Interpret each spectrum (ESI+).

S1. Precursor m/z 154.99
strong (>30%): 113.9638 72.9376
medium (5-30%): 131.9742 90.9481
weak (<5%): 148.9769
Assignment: Reads as inorganic or metal-containing ion. (p = 0.80). Eluted at 192 s.

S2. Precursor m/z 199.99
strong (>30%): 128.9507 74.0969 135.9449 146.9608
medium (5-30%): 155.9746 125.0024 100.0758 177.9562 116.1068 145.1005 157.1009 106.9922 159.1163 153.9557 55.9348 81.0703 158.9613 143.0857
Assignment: Reads as iron adduct ion (FeC4H13O3Cl+). (p = 0.94). Eluted at 193 s.

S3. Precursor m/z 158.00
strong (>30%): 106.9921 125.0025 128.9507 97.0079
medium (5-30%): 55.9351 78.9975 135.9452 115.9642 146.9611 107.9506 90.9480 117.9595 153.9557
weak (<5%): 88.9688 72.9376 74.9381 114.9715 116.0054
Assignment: Reads as inorganic or metal-containing ion. (p = 0.80). Eluted at 193 s.

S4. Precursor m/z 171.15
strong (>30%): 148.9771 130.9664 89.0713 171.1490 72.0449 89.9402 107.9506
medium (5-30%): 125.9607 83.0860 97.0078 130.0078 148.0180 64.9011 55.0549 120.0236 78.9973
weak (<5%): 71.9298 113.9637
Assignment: Fragments with one fitting formula: 89.0713 C3H9N2O+, 83.0860 C6H11+, 72.0449 C3H6NO+. No formula scored well. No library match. Eluted at 193 s.

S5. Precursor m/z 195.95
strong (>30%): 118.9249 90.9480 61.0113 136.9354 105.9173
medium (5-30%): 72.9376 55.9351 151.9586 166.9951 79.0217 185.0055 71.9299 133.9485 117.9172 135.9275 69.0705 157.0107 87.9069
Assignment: Reads as inorganic or metal-containing ion. (p = 0.80). Eluted at 194 s.

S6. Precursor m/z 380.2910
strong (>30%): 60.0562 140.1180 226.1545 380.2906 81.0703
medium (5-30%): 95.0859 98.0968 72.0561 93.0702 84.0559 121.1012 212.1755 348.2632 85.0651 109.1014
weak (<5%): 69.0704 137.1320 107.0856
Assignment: Fragments with one fitting formula: 140.1180 C7H14N3+, 109.1014 C8H13+, 98.0968 C6H12N+, 95.0859 C7H11+, 93.0702 C7H9+, 85.0651 C5H9O+, 84.0559 C3H6N3+, 81.0703 C6H9+, 72.0561 C2H6N3+. No formula scored well. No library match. Eluted at 194 s.

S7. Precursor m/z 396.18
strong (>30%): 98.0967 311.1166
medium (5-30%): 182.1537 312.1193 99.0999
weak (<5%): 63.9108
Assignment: Fragments with one fitting formula: 98.0967 C6H12N+. No formula scored well. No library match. Eluted at 194 s.

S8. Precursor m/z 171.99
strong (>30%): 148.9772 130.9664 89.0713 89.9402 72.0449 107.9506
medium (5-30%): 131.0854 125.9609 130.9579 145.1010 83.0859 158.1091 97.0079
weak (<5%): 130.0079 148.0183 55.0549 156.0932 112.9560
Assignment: Reads as inorganic or metal-containing ion. (p = 0.80). Eluted at 195 s.

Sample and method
Organism or sample type: Euphorbiaceae
Acquired on: Q-Exactive Plus
Preparation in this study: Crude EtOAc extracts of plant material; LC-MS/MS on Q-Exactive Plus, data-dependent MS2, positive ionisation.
Extract: ethyl acetate
Material: plant crude extract
Setting: New Caledonia
Method: Q-Exactive Plus, ddMS2, positive mode
Data set: New Caledonian Euphorbiaceae part2
MassIVE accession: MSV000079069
